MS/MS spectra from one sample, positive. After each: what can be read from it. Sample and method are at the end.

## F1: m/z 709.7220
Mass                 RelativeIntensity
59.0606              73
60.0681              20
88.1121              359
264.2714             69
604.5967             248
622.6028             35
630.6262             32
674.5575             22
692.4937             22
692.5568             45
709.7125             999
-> Fragments with one fitting formula: 88.1121 C5H14N+, 59.0606 C2H7N2+. Retention time: 8.5 min.

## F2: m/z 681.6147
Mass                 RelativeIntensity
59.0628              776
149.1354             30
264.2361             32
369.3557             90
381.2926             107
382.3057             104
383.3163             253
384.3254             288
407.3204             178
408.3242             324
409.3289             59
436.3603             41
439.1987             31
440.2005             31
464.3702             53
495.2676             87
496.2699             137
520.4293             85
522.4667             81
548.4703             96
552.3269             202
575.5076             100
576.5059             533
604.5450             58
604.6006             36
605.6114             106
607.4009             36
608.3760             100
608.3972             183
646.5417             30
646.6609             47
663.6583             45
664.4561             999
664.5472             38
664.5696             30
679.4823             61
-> Composition C41H81N2O5+; not identified further. Another ion of the same compound would help confirm this. Retention time: 8.5 min.

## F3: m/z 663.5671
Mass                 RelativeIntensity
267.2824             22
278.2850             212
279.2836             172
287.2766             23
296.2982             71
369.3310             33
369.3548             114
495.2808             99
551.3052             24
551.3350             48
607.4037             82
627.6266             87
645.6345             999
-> Tentative composition C45H75O3+. A better scan would help confirm this. Some main peaks are unassigned, so the spectrum may be mixed. Retention time: 8.6 min.

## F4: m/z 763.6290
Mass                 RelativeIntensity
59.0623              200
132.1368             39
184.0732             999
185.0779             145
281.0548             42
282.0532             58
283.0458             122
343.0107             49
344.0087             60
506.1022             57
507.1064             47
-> C42H88N2O7P+; most likely C42H87N2O7P as [M+H]+. No structure assigned. Retention time: 8.6 min.
Peaks: 184.0732 C5H15NO4P+

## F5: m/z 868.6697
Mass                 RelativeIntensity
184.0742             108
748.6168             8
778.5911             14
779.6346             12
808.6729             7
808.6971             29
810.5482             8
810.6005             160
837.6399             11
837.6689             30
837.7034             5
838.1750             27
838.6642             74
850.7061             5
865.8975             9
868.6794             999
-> Tentatively the lipid PC 40:0 (C48H96NO8P, [M+Na]+). Retention time: 8.6 min.
Peaks: 810.6005 C44H86NNaO8P+ loss of C4H10; 838.6642 C47H94NNaO7P+ loss of CH2O; 868.6794 precursor

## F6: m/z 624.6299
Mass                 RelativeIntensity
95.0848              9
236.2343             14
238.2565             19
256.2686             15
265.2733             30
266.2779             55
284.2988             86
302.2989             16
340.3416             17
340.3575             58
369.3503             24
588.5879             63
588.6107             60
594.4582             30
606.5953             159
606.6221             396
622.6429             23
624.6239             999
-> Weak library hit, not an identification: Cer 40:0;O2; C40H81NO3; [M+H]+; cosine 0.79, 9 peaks. Ranked ion formulas (unconfirmed): C40H82NO3+ 0.95. If right, neutral C40H81NO3, [M+H]+. Under C40H82NO3+: peaks explained: 606.6221 C40H80NO2+, 588.6107 C40H78NO+, 340.3575 C22H46NO+. Precursor loses H2O to 606.6221, 2 H2O to 588.6107. Retention time: 8.7 min.

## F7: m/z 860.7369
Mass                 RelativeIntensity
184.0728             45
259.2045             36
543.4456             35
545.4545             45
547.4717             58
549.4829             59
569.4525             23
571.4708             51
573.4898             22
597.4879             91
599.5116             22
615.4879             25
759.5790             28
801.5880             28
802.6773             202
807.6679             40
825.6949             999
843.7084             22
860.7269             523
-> C53H98NO7+; most likely C53H94O7 as [M+NH4]+. No structure assigned. Class: Glycerolipids. Retention time: 8.8 min.
Peaks: 545.4545 C35H61O4+; 547.4717 C35H63O4+; 571.4708 C37H63O4+; 825.6949 C53H93O6+ loss of H2O + NH3; 860.7269 precursor

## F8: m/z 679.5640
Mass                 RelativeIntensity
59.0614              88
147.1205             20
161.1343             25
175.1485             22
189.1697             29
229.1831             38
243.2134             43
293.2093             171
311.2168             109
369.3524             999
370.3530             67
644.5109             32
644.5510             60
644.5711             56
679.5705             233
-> Tentative composition C45H75O4+. Class: Steroids and steroid derivatives. Retention time: 8.8 min.
Peaks: 293.2093 C18H29O3+; 369.3524 C27H45+; 679.5705 precursor

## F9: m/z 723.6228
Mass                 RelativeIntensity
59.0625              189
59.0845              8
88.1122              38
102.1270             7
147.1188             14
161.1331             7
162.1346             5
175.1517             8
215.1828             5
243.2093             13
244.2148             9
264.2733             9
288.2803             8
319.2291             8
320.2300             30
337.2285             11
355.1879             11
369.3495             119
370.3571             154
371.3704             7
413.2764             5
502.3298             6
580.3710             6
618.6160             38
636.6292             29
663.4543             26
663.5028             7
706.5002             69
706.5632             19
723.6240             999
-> Composition C43H83N2O6+; not identified further. Another ion of the same compound would help confirm this. Retention time: 8.8 min.
Peaks: 59.0845 C4H11+; 88.1122 C5H14N+; 243.2093 C18H27+; 337.2285 C22H29N2O+; 618.6160 C41H80NO2+ loss of C2H3NO4; 636.6292 C41H82NO3+ loss of C2HNO3; 723.6240 precursor

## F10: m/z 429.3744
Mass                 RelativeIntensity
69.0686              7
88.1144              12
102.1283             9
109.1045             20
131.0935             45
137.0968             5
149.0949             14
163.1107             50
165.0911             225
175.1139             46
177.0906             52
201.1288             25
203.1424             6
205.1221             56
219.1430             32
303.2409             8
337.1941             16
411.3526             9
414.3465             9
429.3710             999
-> Ranked ion formulas (unconfirmed): C29H49O2+ 0.43. Retention time: 8.9 min.

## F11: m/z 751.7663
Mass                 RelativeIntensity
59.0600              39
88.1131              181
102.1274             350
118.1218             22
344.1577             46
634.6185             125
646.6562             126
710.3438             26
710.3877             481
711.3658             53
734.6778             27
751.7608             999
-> Fragments with one fitting formula: 102.1274 C6H16N+, 88.1131 C5H14N+, 59.0600 C2H7N2+. Retention time: 9.0 min.

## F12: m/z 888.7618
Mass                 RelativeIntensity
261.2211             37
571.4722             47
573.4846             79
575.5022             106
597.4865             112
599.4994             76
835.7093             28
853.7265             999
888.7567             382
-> C55H102NO7+; most likely C55H98O7 as [M+NH4]+. No structure assigned. Class: Glycerolipids. Retention time: 9.0 min.
Peaks: 571.4722 C37H63O4+; 573.4846 C37H65O4+; 575.5022 C37H67O4+; 599.4994 C39H67O4+; 853.7265 C55H97O6+ loss of H2O + NH3; 888.7567 precursor

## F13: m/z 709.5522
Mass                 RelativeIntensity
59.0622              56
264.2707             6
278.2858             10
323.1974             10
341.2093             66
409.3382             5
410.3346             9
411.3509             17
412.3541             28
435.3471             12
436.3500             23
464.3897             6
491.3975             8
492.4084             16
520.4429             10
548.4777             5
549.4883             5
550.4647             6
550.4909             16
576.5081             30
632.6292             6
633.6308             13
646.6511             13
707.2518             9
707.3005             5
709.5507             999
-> Composition C47H74NaO3+; not identified further. Another ion of the same compound would help confirm this. Retention time: 9.0 min.

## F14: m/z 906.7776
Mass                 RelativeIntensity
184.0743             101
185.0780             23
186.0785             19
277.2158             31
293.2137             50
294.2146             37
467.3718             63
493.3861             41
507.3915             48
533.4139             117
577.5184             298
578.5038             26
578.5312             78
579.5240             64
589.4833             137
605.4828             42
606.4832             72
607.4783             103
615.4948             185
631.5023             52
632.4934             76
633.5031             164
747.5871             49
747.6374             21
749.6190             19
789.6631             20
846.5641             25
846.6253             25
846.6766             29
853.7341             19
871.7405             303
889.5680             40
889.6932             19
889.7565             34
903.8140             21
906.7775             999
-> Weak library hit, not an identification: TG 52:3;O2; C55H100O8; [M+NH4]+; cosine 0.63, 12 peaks. Precursor loses H2O + NH3 to 871.7405. Retention time: 9.0 min.

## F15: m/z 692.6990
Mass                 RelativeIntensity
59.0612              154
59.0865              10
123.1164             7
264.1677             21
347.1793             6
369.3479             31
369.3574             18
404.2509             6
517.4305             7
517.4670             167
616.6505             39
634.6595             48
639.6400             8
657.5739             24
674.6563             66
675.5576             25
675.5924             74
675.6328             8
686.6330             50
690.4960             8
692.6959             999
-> Fragments with one fitting formula: 59.0865 C4H11+, 59.0612 C2H7N2+. Retention time: 9.0 min.

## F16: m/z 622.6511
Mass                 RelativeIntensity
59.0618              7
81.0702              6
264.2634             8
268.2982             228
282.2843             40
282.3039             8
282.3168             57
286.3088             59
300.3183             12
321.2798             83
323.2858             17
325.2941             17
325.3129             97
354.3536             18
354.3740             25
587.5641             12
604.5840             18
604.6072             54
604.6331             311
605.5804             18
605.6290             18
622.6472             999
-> Tentative composition C41H84NO2+. A better scan would help confirm this. Retention time: 9.1 min.

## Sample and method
Study design: Lipidomics of retinal exudates in Coats disease, comparing subretinal fluid and cyst/blood-derived material with plasma from patients and a control. Pooled plasma, lipid standards and experiment pools serve as quality and reference samples.
Run type: pooled QC
Method: positive mode
Dataset: Metabolomics Workbench ST000669 - GNPS - Characterization of Retinal Exudates in Coats Disease - lipid profile
MassIVE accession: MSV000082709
